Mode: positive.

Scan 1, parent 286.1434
#1 73.8986=49
#2 82.9454=158
#3 95.0859=87 C7H11+
#4 109.1015=114 C8H13+
#5 111.9525=57
#6 112.0760=135 C6H10NO+
#7 115.0543=62 C9H7+
#8 131.0344=58
#9 135.0441=248 C8H7O2+
#10 168.9260=52
#11 171.0444=77 C11H7O2+
#12 171.9337=58
#13 200.1905=57
#14 201.0546=999 C12H9O3+ loss of C5H11N
#15 202.0581=212
#16 207.1095=56
#17 237.7656=55
#18 250.2166=62
#19 259.8502=60
#20 286.1435=723 C17H20NO3+ (precursor)
Assignment: [M+H]+ of C17H19NO3; a weak lead is Piperine, O=C(C=CC=Cc1ccc2c(c1)OCO2)N1CCCCC1 or something close to it. Class: Benzodioxoles. A better scan would help confirm this. Confidence 0.56. Elutes at 277 s.
Chance of each structure for C17H19NO3 [M+H]+: Piperine, O=C(C=CC=Cc1ccc2c(c1)OCO2)N1CCCCC1 35% | none of these 65%

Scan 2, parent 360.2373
#1 55.0186=222 C3H3O+
#2 55.0550=223 C4H7+
#3 67.0550=469 C5H7+
#4 79.0548=341 C6H7+
#5 81.0704=573 C6H9+
#6 83.0498=187 C5H7O+
#7 83.0861=259 C6H11+
#8 91.0547=287 C7H7+
#9 93.0703=414 C7H9+
#10 95.0859=364 C7H11+
#11 97.0653=190 C6H9O+
#12 97.1014=181 C7H13+
#13 105.0337=175 C7H5O+
#14 105.0703=207 C8H9+
#15 107.0858=283 C8H11+
#16 109.1016=594 C8H13+
#17 117.0701=166 C9H9+
#18 119.0856=228 C9H11+
#19 121.1015=333 C9H13+
#20 123.0805=342 C8H11O+
#21 125.0962=999 C8H13O+
#22 133.1012=422 C10H13+
#23 135.1169=209 C10H15+
#24 149.0593=219 C9H9O2+
#25 151.0753=372 C9H11O2+
#26 151.1118=574 C10H15O+
#27 153.1274=446 C10H17O+
#28 155.1066=507 C9H15O2+
#29 157.0858=184 C8H13O3+
#30 163.0753=312 C10H11O2+
#31 163.1479=157 C12H19+
#32 169.1223=207 C10H17O2+
#33 173.1171=645 C9H17O3+
#34 175.0966=738 C8H15O4+
#35 187.0963=271 C9H15O4+
#36 215.1282=156 C11H19O4+
Assignment: C18H34NO6+; most likely C18H30O6 as [M+NH4]+. No structure assigned. Confidence 0.86. Elutes at 299 s.

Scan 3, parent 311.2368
#1 55.0550=90 C4H7+
#2 60.0452=60
#3 67.0549=64 C5H7+
#4 69.0706=134 C5H9+
#5 71.0863=77 C5H11+
#6 79.0547=87 C6H7+
#7 81.0704=166 C6H9+
#8 83.0860=175 C6H11+
#9 87.0028=56
#10 95.0859=209 C7H11+
#11 105.0704=62 C8H9+
#12 109.1014=105 C8H13+
#13 117.0704=64 C9H9+
#14 119.0859=93 C9H11+
#15 121.1016=67 C9H13+
#16 123.1167=64 C9H15+
#17 131.0854=85 C10H11+
#18 135.0804=83 C9H11O+
#19 147.1169=115 C11H15+
#20 155.0855=58 C12H11+
#21 157.1009=78 C12H13+
#22 159.0805=59 C11H11O+
#23 159.1169=100 C12H15+
#24 161.1323=64 C12H17+
#25 171.1165=99 C13H15+
#26 180.1193=59
#27 181.1011=95 C14H13+
#28 183.1168=112 C14H15+
#29 199.1480=59 C15H19+
#30 209.1324=106 C16H17+
#31 211.1479=70 C16H19+
#32 223.1488=82 C17H19+ loss of C5H12O
#33 293.2260=613
#34 294.2293=185
#35 311.2370=999 C22H31O+ (precursor)
Assignment: The ion is C22H31O+. Confidence 0.98. Elutes at 391 s.

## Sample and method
Sample origin: Homo sapiens
Instrument: Q Exactive
Study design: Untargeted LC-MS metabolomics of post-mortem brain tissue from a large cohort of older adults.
Sample metadata: material: brain tissue
Study: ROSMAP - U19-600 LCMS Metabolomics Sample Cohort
